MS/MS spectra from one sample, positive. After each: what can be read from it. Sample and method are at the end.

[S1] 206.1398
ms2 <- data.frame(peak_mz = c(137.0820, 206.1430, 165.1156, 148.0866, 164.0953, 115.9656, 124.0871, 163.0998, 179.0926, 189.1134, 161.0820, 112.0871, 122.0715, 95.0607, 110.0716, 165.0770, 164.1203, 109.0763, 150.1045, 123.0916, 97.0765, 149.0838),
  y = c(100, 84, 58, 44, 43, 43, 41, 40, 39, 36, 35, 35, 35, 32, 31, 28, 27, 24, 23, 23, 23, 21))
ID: Precursor loses NH3 to 189.1134, C2H7N to 161.0820. Small ions: 161.0820 C8H9N4+, 148.0866 C8H10N3+, 137.0820 C6H9N4+, 124.0871 C6H10N3+, 122.0715 C6H8N3+, 112.0871 C5H10N3+, 109.0763 C6H9N2+, 97.0765 C5H9N2+, 95.0607 C5H7N2+. RT = 444 s

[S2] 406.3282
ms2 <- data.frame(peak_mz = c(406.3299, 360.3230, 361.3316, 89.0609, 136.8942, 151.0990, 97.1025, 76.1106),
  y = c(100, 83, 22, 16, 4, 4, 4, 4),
  annotation = c("C23H45NNaO3+ (precursor)", "C22H43NNaO+ (loss of CH2O2)", NA, NA, NA, NA, NA, NA))
ID: Ion C23H45NNaO3+, likely [M+Na]+ of C23H45NO3; structure open. This scan alone may not settle the call. RT = 444 s.
Possible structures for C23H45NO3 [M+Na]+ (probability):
Serinolamide A, CCCCCCCCCCCCCC=CCCC(=O)N(C)C(CO)COC 26%
11-(dodecanoylamino)undecanoic acid, CCCCCCCCCCCC(=O)NCCCCCCCCCCC(=O)O 3%
other 71%

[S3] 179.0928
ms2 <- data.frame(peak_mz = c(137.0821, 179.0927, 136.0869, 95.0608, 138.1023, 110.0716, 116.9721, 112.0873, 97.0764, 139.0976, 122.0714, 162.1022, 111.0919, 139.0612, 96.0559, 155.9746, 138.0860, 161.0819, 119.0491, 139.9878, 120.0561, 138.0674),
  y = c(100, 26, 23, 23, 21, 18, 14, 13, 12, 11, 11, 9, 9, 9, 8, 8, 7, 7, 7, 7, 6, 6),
  annotation = c("C6H9N4+ (loss of C2H2O)", "C8H11N4O+ (precursor)", "C7H10N3+ (loss of HNCO)", "C5H7N2+ (loss of C3H4N2O)", NA, "C5H8N3+ (loss of C3H3NO)", NA, "C5H10N3+ (loss of C3HNO)", "C5H9N2+ (loss of C3H2N2O)", NA, "C6H8N3+ (loss of C2H3NO)", NA, "C6H11N2+ (loss of C2N2O)", "C5H7N4O+ (loss of C3H4)", "C4H6N3+ (loss of C4H5NO)", NA, NA, "C8H9N4+ (loss of H2O)", NA, NA, "C6H6N3+ (loss of C2H5NO)", NA))
ID: Ion C8H11N4O+, likely [M+H]+ of C8H10N4O; structure open. RT = 445 s

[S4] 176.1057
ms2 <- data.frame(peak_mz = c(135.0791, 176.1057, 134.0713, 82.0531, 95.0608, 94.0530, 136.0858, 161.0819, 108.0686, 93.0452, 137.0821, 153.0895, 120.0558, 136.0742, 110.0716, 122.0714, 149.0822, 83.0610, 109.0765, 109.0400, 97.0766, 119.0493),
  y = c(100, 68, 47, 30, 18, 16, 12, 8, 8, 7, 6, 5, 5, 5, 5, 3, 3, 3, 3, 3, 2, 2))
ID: Small ions: 161.0819 C8H9N4+, 137.0821 C6H9N4+, 134.0713 C7H8N3+, 120.0558 C6H6N3+. RT = 447 s

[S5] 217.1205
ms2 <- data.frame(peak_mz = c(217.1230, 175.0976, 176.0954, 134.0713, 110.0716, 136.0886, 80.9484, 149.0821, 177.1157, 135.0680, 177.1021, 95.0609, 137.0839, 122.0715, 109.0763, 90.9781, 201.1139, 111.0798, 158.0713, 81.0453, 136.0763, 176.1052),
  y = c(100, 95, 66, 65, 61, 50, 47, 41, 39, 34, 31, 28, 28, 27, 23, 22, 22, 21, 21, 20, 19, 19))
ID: Small ions: 158.0713 C9H8N3+, 149.0821 C7H9N4+, 134.0713 C7H8N3+, 122.0715 C6H8N3+, 110.0716 C5H8N3+, 109.0763 C6H9N2+, 95.0609 C5H7N2+, 81.0453 C4H5N2+. Often a marker: 110.0716 (histidine immonium); isomers are possible. RT = 449 s

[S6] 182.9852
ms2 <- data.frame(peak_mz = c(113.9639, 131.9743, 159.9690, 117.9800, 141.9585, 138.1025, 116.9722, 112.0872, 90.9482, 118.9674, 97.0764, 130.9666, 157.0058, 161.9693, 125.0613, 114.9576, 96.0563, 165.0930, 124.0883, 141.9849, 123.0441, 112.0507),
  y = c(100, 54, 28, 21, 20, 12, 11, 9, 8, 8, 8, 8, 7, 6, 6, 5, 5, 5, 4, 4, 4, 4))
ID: Likely inorganic or metal-containing ion. RT = 449 s

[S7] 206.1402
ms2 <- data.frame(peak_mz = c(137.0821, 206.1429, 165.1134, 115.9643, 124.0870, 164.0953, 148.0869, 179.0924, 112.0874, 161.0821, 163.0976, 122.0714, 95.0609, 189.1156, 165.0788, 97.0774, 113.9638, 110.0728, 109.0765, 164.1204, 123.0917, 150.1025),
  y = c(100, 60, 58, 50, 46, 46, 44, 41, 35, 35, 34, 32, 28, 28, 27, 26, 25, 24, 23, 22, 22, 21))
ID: Precursor loses C2H7N to 161.0821. Small ions: 165.1134 C8H13N4+, 163.0976 C8H11N4+, 161.0821 C8H9N4+, 150.1025 C8H12N3+, 148.0869 C8H10N3+, 137.0821 C6H9N4+, 124.0870 C6H10N3+, 122.0714 C6H8N3+, 109.0765 C6H9N2+, 95.0609 C5H7N2+. RT = 450 s

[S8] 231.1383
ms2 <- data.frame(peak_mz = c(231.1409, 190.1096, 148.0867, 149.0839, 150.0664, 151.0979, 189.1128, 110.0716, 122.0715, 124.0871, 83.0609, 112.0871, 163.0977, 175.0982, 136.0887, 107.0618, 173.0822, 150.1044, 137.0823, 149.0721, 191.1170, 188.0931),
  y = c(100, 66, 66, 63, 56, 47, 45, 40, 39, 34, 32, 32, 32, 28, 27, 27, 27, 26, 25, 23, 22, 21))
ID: Small ions: 124.0871 C6H10N3+, 112.0871 C5H10N3+, 110.0716 C5H8N3+, 83.0609 C4H7N2+. Often a marker: 110.0716 (histidine immonium); isomers are possible. RT = 450 s

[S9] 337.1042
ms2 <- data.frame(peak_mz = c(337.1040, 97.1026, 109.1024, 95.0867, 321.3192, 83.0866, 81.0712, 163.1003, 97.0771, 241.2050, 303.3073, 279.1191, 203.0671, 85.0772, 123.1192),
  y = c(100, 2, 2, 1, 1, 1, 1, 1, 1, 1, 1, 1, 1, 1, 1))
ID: Ion formula C18H18NaO5+; adduct and structure open. This scan alone may not settle the call. RT = 451 s

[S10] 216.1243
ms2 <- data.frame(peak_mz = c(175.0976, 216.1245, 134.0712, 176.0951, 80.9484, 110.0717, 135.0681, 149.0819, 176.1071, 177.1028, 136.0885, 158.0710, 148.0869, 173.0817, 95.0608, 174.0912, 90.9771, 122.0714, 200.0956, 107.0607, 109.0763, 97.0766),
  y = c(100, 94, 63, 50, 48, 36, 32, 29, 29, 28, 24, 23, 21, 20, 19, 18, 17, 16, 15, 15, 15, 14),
  annotation = c("C9H11N4+ (loss of C2H3N)", "C11H14N5+ (precursor)", "C7H8N3+ (loss of C4H6N2)", NA, NA, "C5H8N3+", NA, "C7H9N4+ (loss of C4H5N)", NA, NA, NA, "C9H8N3+ (loss of C2H6N2)", "C8H10N3+ (loss of C3H4N2)", "C9H9N4+ (loss of C2H5N)", "C5H7N2+", NA, NA, "C6H8N3+ (loss of C5H6N2)", NA, "C6H7N2+", "C6H9N2+", "C5H9N2+"))
ID: Ion formula C11H14N5+; adduct and structure open. This scan alone may not settle the call. RT = 451 s

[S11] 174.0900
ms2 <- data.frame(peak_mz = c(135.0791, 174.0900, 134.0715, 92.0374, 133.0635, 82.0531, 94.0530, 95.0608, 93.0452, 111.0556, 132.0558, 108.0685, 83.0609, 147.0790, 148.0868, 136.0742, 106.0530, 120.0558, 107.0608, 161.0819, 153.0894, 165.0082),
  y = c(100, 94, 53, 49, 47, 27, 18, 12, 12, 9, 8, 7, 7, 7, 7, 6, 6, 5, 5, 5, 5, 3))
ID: Small ions: 161.0819 C8H9N4+, 134.0715 C7H8N3+, 132.0558 C7H6N3+, 120.0558 C6H6N3+, 107.0608 C6H7N2+, 95.0608 C5H7N2+. RT = 452 s

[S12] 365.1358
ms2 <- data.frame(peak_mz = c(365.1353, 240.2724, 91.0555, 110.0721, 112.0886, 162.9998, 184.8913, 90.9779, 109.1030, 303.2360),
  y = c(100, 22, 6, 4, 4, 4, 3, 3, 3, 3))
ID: Ion formula probably C20H22NaO5+. This scan alone may not settle the call. RT = 452 s

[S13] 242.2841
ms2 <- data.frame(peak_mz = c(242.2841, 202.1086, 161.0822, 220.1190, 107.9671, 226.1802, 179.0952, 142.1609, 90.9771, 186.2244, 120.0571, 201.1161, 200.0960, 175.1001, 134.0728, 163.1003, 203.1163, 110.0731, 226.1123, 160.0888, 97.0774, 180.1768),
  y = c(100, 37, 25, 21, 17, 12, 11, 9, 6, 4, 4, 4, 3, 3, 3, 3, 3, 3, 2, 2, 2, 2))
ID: Ion formula probably C16H36N+. Much of the strong signal is not assigned to this ion. RT = 455 s

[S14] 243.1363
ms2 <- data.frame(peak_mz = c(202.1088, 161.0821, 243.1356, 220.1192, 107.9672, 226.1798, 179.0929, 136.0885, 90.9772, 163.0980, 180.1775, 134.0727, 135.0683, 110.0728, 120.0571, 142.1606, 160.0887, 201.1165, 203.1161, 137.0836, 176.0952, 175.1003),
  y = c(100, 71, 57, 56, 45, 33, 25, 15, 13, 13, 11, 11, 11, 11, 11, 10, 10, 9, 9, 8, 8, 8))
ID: Ion formula C12H15N6+; adduct and structure open. This ion alone may not settle the call. RT = 456 s

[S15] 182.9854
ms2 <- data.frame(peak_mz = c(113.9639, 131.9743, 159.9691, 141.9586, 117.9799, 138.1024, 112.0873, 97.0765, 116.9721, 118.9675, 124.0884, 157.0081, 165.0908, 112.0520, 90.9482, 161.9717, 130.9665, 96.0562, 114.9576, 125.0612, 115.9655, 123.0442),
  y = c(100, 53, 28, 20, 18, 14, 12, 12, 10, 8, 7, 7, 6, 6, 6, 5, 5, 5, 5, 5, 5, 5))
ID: Likely inorganic or metal-containing ion. RT = 456 s

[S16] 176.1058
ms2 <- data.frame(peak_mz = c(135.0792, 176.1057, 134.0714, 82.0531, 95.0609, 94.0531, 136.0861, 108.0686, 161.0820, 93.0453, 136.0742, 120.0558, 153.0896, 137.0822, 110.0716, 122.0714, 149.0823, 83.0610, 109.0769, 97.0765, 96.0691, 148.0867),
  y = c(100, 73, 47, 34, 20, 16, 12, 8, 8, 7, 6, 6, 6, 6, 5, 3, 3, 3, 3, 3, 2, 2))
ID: Small ions: 161.0820 C8H9N4+, 137.0822 C6H9N4+, 134.0714 C7H8N3+, 120.0558 C6H6N3+. RT = 458 s

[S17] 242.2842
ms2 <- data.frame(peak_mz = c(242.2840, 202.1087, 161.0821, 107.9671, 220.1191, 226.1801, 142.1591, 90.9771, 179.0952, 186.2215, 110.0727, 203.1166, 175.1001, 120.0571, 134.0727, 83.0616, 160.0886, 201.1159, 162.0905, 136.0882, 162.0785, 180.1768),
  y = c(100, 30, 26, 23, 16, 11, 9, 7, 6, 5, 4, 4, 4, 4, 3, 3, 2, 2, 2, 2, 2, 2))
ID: Ion formula probably C16H36N+. Much of the strong signal is not assigned to this ion. RT = 461 s

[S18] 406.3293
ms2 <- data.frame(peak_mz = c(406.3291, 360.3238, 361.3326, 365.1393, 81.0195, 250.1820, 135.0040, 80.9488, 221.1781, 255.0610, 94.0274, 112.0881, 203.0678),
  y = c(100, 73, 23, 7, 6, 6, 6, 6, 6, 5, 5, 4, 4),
  annotation = c("C23H45NNaO3+ (precursor)", "C22H43NNaO+ (loss of CH2O2)", NA, NA, NA, NA, NA, NA, NA, NA, NA, NA, NA))
ID: Ion formula probably C23H45NNaO3+. This scan alone may not settle the call. RT = 462 s

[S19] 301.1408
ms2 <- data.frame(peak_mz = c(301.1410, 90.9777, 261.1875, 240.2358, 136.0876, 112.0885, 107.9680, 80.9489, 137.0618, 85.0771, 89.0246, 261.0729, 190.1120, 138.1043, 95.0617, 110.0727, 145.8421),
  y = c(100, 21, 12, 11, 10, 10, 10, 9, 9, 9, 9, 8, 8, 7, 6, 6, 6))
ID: Ion formula C16H22NaO4+; adduct and structure open. This ion alone may not settle the call. RT = 462 s

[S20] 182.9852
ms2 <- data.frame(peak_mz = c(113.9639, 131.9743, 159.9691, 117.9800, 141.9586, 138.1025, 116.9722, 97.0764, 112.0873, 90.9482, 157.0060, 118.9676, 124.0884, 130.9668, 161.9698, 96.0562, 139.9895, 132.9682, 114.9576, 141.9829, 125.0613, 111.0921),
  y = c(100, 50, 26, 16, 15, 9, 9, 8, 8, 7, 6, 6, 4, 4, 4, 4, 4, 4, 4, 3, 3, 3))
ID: Likely inorganic or metal-containing ion. RT = 462 s

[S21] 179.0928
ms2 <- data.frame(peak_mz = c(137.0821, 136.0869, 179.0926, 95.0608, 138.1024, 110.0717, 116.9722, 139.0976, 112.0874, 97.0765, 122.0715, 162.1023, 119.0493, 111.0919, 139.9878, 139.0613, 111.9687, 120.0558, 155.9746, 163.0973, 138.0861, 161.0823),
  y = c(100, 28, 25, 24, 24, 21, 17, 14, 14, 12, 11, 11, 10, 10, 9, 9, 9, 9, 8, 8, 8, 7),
  annotation = c("C6H9N4+ (loss of C2H2O)", "C7H10N3+ (loss of HNCO)", "C8H11N4O+ (precursor)", "C5H7N2+ (loss of C3H4N2O)", NA, "C5H8N3+ (loss of C3H3NO)", NA, NA, "C5H10N3+ (loss of C3HNO)", "C5H9N2+ (loss of C3H2N2O)", "C6H8N3+ (loss of C2H3NO)", NA, NA, "C6H11N2+ (loss of C2N2O)", NA, "C5H7N4O+ (loss of C3H4)", NA, "C6H6N3+ (loss of C2H5NO)", NA, NA, NA, "C8H9N4+ (loss of H2O)"))
ID: Ion C8H11N4O+, likely [M+H]+ of C8H10N4O; structure open. RT = 463 s

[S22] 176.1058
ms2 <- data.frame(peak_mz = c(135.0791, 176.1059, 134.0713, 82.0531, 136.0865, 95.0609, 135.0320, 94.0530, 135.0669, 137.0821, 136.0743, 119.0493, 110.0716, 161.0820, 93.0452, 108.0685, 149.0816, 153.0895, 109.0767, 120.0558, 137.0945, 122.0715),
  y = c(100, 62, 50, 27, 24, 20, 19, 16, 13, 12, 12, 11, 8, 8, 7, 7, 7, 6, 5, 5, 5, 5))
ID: Small ions: 161.0820 C8H9N4+, 137.0821 C6H9N4+, 136.0865 C7H10N3+, 134.0713 C7H8N3+. RT = 464 s

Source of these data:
Listed for the study as a whole: Homo sapiens, environmental samples
MS platform: Orbitrap (Q-Exactive)
Preparation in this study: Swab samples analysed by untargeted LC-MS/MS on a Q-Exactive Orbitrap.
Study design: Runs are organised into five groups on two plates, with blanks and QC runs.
This injection: material: swab
